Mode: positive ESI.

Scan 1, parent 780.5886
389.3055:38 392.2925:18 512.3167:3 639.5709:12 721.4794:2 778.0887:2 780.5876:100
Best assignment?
A weak lead: PE O-40:5, C45H82NO7P, [M+H]+. Elutes at 7.8 min.
Peak assignments: m/z 780.5876 precursor; m/z 639.5709 C43H75O3+; m/z 512.3167 C27H47NO6P+; m/z 392.2925 C20H43NO4P+; m/z 389.3055 C25H41O3+

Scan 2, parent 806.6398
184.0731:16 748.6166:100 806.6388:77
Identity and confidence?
Best ion formula, uncertain: C48H89NO6P+. Another ion of the same compound would help confirm this. Elutes at 7.8 min.
Peak assignments: m/z 806.6388 precursor; m/z 748.6166 C46H85O5P+•; m/z 184.0731 C5H15NO4P+

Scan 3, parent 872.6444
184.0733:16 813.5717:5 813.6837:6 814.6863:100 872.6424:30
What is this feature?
Best ion formula, uncertain: C50H92NNaO7P+. Much of the strong signal is not assigned to this ion. Elutes at 8.0 min.

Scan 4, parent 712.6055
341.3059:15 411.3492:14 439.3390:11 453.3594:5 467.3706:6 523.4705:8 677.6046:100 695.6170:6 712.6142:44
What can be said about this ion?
Best ion formula, uncertain: C42H82NO7+. A better scan would help confirm this. Much of the strong signal is not assigned to this ion. Elutes at 8.0 min.

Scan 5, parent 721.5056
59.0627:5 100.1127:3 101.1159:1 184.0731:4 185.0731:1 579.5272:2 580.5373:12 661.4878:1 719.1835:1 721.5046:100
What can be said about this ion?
Precursor loses C2H4O2 to 661.4878. Low-mass fragments fit 100.1127 C6H14N+. Elutes at 8.2 min.

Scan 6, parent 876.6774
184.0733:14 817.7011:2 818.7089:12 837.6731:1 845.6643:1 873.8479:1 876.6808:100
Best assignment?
Best ion formula, uncertain: C52H93NO7P+. What was isolated is the M+2 isotope of that ion. Elutes at 8.4 min.

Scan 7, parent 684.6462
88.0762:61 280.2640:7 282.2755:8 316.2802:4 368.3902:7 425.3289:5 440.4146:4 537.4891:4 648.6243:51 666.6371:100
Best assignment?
Best ion formula, uncertain: C42H86NO5+. A better scan would help confirm this. Elutes at 8.5 min.
Peak assignments: m/z 666.6371 C42H84NO4+; m/z 368.3902 C24H50NO+; m/z 280.2640 C18H34NO+; m/z 88.0762 C4H10NO+

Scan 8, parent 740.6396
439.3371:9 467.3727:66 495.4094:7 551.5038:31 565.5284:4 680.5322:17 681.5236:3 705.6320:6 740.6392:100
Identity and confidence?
Best ion formula, uncertain: C44H86NO7+. Elutes at 8.5 min.
Peak assignments: m/z 740.6392 precursor; m/z 551.5038 C35H67O4+; m/z 467.3727 C28H51O5+

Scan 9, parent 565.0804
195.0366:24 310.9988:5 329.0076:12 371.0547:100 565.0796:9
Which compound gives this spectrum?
Formula candidates: C27H22N2O8PS+ 0.09. Elutes at 8.5 min.

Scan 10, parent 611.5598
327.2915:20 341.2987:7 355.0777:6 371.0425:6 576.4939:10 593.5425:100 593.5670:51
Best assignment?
Best ion formula, uncertain: C38H75O5+. A better scan would help confirm this. Elutes at 8.8 min.

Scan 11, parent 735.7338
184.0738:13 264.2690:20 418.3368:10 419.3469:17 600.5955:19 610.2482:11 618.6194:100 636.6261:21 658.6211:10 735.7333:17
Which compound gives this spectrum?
Formula candidates: C47H95N2O3+ 0.16. Elutes at 8.8 min.

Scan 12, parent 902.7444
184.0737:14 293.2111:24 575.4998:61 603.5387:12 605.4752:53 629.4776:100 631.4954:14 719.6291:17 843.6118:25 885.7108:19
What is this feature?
Best ion formula, uncertain: C55H100NO8+. Elutes at 8.8 min.
Peak assignments: m/z 631.4954 C39H67O6+; m/z 629.4776 C39H65O6+; m/z 605.4752 C37H65O6+; m/z 603.5387 C39H71O4+; m/z 293.2111 C18H29O3+; m/z 184.0737 C9H12O4+•

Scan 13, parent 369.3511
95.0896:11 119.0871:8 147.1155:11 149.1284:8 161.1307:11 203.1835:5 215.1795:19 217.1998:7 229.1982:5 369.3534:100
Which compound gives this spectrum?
Composition C27H45+; not identified further. Elutes at 8.9 min.

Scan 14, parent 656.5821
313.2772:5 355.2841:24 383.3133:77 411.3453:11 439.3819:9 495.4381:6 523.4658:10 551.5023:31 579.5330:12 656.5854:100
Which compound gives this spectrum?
Composition C39H78NO6+; not identified further. A better scan would help confirm this. Elutes at 8.9 min.

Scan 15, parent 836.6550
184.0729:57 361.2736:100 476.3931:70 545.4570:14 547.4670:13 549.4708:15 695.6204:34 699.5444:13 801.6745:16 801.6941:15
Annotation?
Composition C49H91NO7P+; not identified further. Class: Glycerophospholipids. A better scan would help confirm this. Elutes at 8.9 min.
Peak assignments: m/z 545.4570 C35H61O4+; m/z 361.2736 C23H37O3+; m/z 184.0729 C5H15NO4P+

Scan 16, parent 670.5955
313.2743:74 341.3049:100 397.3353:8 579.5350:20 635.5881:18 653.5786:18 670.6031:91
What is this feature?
Best ion formula, uncertain: C40H80NO6+. Elutes at 9.1 min.
Peak assignments: m/z 670.6031 precursor; m/z 579.5350 C37H71O4+; m/z 341.3049 C21H41O3+; m/z 313.2743 C19H37O3+

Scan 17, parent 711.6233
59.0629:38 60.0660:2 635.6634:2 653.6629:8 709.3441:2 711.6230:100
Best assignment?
Best ion formula, uncertain: C42H83N2O6+. Another ion of the same compound would help confirm this. Elutes at 9.1 min.

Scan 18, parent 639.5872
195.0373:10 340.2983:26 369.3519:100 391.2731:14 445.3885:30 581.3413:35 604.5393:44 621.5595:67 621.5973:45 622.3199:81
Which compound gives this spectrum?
Best ion formula, uncertain: C40H79O5+. A better scan would help confirm this. Much of the strong signal is not assigned to this ion. Elutes at 9.2 min.

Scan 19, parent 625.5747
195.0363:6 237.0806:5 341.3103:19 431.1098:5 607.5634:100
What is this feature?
Best ion formula, uncertain: C39H77O5+. Elutes at 9.2 min.
Peak assignments: m/z 607.5634 C39H75O4+

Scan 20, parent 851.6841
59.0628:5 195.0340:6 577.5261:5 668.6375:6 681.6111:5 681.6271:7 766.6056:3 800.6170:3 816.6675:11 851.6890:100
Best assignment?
Best ion formula, uncertain: C53H91N2O6+. Another ion of the same compound would help confirm this. Elutes at 9.2 min.

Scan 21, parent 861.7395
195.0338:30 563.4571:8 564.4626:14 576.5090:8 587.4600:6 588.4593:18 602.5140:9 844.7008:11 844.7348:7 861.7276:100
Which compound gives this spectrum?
Best ion formula, uncertain: C53H98NO7+. What was isolated is the M+1 isotope of that ion. Elutes at 9.2 min.

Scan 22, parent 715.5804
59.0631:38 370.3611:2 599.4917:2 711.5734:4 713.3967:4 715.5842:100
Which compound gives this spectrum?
Best ion formula, uncertain: C43H80NaO6+. Another ion of the same compound would help confirm this. Elutes at 9.3 min.

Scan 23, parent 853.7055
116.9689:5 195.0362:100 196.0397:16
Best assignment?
Best ion formula, uncertain: C53H93N2O6+. Another ion of the same compound would help confirm this. Much of the strong signal is not assigned to this ion. Elutes at 9.3 min.

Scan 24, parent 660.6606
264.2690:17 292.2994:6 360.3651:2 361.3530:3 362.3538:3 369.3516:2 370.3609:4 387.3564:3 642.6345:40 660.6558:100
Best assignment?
Formula candidates: C44H86NO2+ 0.22. Elutes at 9.3 min.

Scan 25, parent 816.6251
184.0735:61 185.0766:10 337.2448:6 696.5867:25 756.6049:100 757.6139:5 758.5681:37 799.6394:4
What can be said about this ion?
Best ion formula, uncertain: C47H88NNaO6P+. Another ion of the same compound would help confirm this. Elutes at 9.4 min.
Peak assignments: m/z 756.6049 C45H84NNaO4P+

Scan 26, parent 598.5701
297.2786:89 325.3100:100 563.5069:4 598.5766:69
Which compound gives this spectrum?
Formula candidates: C39H72N3O+ 0.12. Elutes at 9.4 min.

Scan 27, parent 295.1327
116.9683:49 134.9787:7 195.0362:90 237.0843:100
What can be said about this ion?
Best ion formula, uncertain: C19H19O3+. Another ion of the same compound would help confirm this. Much of the strong signal is not assigned to this ion. Elutes at 9.5 min.

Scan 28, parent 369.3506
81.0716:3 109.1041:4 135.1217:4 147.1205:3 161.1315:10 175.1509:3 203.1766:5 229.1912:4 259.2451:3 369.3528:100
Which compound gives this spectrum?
Composition C27H45+; not identified further. Elutes at 9.5 min.

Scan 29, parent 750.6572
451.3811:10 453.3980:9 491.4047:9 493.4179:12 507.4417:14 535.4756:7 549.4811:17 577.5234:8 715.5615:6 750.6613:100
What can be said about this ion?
Best ion formula, uncertain: C46H88NO6+. A better scan would help confirm this. Elutes at 9.5 min.

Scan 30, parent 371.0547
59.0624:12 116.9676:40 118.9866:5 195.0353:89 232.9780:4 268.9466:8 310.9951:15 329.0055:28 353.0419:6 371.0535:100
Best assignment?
Reads as metal adduct ion. Elutes at 9.6 min.

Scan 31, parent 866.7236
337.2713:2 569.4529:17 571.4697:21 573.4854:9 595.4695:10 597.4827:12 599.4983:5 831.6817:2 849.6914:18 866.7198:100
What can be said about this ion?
Composition C55H96NO6+; not identified further. Elutes at 9.7 min.

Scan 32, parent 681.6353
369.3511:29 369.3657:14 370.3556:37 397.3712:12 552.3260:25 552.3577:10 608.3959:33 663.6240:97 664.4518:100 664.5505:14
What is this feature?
Composition C43H85O5+; not identified further. A better scan would help confirm this. Elutes at 9.7 min.

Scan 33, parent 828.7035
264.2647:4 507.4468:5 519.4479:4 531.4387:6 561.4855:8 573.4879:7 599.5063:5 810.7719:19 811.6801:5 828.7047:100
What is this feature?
Best ion formula, uncertain: C52H94NO6+. Elutes at 9.8 min.
Peak assignments: m/z 828.7047 precursor; m/z 811.6801 C52H91O6+; m/z 599.5063 C39H67O4+; m/z 573.4879 C37H65O4+; m/z 561.4855 C36H65O4+; m/z 531.4387 C34H59O4+; m/z 507.4468 C35H57NO+•

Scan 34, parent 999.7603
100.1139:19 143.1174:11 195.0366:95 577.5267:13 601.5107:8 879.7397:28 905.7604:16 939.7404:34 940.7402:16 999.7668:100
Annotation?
Precursor loses C2H4O2 to 939.7404. Elutes at 10.4 min.

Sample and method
Sample origin: Homo sapiens
Clinical group: bipolar disorder (type I)
Material: fasted plasma
Method: positive mode QTOF
Title: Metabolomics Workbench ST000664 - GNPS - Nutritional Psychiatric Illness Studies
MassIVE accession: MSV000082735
